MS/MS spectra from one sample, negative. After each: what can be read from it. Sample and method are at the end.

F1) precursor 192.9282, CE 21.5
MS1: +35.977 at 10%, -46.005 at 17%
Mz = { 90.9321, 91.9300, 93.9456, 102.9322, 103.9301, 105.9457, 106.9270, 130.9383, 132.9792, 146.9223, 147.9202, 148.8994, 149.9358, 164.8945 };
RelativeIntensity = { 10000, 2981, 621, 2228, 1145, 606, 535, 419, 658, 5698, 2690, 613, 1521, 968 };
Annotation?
Likely inorganic or metal-containing ion. (p = 0.80). It comes off at 1303 s.

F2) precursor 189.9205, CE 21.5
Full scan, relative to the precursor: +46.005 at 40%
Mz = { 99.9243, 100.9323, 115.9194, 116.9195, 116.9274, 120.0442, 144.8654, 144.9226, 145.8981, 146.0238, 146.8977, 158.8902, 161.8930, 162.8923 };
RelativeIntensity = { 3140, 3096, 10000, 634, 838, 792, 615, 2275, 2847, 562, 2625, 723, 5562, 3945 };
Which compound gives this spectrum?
Likely inorganic or metal-containing ion. (p = 0.80). It comes off at 1303 s.

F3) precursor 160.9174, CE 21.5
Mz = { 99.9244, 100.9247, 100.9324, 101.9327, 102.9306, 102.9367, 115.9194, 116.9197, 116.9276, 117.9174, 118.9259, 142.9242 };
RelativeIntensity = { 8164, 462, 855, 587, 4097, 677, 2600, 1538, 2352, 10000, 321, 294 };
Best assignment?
Likely inorganic or metal-containing ion. (p = 0.80) The spectrum may be mixed. It comes off at 1304 s.

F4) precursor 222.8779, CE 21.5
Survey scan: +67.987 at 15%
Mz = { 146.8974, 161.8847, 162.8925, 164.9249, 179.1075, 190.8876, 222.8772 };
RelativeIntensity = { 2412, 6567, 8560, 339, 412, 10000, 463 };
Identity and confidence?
Likely inorganic or metal-containing ion. (p = 0.80). It comes off at 1304 s.

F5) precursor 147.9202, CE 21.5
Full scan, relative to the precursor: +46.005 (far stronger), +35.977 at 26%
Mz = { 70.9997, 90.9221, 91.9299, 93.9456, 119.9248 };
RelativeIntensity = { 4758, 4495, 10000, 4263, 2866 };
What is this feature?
Likely inorganic or metal-containing ion. (p = 0.65). It comes off at 1304 s.

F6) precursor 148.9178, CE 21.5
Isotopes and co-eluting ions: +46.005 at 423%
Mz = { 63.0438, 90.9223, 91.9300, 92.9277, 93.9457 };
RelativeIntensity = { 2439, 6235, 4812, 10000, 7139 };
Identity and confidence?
Likely inorganic or metal-containing ion. (p = 0.80). It comes off at 1304 s.

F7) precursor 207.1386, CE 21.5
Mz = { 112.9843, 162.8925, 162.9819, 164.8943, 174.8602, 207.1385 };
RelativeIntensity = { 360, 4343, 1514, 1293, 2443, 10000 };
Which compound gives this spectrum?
Likely inorganic or metal-containing ion. (p = 0.80) The spectrum may be mixed. It comes off at 1304 s.

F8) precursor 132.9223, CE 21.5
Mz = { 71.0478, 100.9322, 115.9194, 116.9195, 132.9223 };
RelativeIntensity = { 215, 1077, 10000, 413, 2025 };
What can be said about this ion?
Likely inorganic or metal-containing ion. This scan alone may not settle the call. (p = 0.78). It comes off at 1305 s.

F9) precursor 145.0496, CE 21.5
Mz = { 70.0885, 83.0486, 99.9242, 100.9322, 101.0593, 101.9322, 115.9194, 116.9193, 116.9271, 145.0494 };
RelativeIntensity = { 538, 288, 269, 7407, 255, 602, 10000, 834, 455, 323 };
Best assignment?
Likely inorganic or metal-containing ion. (p = 0.80) The spectrum may be mixed. It comes off at 1305 s.

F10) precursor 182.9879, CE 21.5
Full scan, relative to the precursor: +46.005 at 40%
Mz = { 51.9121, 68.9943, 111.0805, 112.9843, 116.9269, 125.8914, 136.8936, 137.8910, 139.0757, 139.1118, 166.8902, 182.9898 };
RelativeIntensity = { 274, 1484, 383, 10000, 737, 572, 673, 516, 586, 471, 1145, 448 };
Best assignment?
Likely inorganic or metal-containing ion. (p = 0.80). It comes off at 1306 s.

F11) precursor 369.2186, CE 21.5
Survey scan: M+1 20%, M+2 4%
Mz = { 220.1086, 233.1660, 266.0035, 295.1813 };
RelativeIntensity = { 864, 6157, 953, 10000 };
ann = ["", "C14H21N2O-", "", "C19H23N2O- loss of C3H6O2"]
What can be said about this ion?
Ion formula C22H29N2O3-; adduct and structure open. This scan alone may not settle the call. (p = 0.92). It comes off at 1306 s.

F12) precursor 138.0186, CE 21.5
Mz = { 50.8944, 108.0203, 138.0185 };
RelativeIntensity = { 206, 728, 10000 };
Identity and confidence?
Likely inorganic or metal-containing ion. This scan alone may not settle the call. (p = 0.78). It comes off at 1307 s.

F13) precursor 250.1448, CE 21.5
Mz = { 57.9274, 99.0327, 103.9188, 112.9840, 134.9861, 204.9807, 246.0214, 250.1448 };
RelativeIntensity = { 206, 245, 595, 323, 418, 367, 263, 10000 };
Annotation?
Likely inorganic or metal-containing ion. (p = 0.80). It comes off at 1307 s.

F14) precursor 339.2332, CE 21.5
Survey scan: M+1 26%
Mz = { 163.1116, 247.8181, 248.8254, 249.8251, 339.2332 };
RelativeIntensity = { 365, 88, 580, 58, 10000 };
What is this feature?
Ion formula C23H31O2-; adduct and structure open. It comes off at 1308 s.

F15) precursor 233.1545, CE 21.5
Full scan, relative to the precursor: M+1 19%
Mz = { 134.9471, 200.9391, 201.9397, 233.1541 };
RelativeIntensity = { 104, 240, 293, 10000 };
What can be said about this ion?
Likely inorganic or metal-containing ion. This scan alone may not settle the call. (p = 0.78). It comes off at 1308 s.

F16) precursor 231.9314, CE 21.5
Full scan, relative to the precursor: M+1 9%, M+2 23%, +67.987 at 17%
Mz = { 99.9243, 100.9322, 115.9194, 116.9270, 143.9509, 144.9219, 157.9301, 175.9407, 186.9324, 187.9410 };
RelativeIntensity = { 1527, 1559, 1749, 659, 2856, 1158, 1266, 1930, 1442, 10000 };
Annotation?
Likely inorganic or metal-containing ion. (p = 0.80). It comes off at 1308 s.

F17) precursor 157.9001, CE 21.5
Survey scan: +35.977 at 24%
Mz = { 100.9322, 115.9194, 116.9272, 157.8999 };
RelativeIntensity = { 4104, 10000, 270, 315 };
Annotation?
Likely inorganic or metal-containing ion. (p = 0.80). It comes off at 1309 s.

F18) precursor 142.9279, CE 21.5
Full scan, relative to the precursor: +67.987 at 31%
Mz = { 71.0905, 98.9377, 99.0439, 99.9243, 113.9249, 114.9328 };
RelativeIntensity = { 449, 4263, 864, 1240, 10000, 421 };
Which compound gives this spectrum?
Likely inorganic or metal-containing ion. (p = 0.80). It comes off at 1310 s.

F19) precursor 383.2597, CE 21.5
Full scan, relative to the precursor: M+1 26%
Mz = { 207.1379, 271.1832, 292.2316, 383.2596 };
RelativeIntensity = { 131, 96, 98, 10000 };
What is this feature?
Tentative composition C25H35O3-. This scan alone may not settle the call. It comes off at 1310 s.

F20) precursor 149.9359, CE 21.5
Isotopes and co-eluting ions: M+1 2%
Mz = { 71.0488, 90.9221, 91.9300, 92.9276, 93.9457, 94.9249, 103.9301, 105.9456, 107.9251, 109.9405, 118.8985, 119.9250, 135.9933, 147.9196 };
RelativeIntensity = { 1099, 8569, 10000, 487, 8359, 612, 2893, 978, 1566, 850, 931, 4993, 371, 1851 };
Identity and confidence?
Likely inorganic or metal-containing ion. (p = 0.80). It comes off at 1311 s.

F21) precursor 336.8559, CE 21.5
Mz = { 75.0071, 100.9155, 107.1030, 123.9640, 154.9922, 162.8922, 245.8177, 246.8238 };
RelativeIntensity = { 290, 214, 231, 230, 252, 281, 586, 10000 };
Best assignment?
Likely inorganic or metal-containing ion. (p = 0.80). It comes off at 1312 s.

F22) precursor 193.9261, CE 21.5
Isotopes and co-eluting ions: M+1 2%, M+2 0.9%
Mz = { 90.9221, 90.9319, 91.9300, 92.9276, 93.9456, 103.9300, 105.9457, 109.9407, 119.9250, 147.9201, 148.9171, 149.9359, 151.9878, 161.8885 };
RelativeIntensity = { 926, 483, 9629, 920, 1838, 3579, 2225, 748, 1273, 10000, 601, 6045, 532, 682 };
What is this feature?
Likely inorganic or metal-containing ion. (p = 0.80). It comes off at 1313 s.

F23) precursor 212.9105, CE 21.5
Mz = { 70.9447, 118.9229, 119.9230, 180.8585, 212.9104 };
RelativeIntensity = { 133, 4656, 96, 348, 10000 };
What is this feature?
Likely inorganic or metal-containing ion. (p = 0.80). It comes off at 1313 s.

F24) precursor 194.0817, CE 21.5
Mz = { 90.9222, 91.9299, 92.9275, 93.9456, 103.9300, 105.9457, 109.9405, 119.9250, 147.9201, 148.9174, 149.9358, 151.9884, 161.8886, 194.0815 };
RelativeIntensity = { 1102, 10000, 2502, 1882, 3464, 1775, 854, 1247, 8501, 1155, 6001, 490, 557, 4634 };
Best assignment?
Likely inorganic or metal-containing ion. (p = 0.80) The spectrum may be mixed. It comes off at 1313 s.

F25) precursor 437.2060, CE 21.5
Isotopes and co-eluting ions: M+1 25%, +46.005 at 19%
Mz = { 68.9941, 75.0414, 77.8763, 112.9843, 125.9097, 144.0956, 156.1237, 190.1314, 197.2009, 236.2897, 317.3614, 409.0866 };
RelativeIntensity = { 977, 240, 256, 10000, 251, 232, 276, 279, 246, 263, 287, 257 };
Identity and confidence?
Tentative composition C23H30N2NaO5-. Another ion of the same compound would help confirm this. It comes off at 1313 s.

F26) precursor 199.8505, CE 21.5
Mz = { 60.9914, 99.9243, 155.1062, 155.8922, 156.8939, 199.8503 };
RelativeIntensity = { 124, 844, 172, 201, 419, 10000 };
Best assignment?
Likely inorganic or metal-containing ion. (p = 0.80). It comes off at 1314 s.

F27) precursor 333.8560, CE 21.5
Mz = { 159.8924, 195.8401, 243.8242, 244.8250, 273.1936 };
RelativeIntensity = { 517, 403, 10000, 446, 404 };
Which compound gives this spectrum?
Likely inorganic or metal-containing ion. This scan alone may not settle the call. (p = 0.78). It comes off at 1314 s.

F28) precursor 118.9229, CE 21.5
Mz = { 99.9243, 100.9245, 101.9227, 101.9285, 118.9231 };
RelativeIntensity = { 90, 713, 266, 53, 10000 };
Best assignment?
Likely inorganic or metal-containing ion. (p = 0.80). It comes off at 1315 s.

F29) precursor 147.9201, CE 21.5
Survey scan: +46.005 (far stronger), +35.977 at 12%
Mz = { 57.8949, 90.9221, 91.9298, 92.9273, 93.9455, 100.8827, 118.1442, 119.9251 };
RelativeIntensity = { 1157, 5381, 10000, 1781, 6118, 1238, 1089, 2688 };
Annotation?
Likely inorganic or metal-containing ion. (p = 0.80). It comes off at 1315 s.

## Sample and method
Organism or sample type: Solanum lycopersicum
Acquired on: Thermo Q Exactive Plus Orbitrap
Study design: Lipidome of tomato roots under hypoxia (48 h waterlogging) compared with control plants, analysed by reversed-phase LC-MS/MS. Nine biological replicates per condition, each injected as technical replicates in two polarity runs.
This injection: treatment: control (no waterlogging); material: roots; method: C30 reversed phase, negative mode; strain: Moneymaker; extract: isopropanol/chloroform/methanol lipid extraction
Data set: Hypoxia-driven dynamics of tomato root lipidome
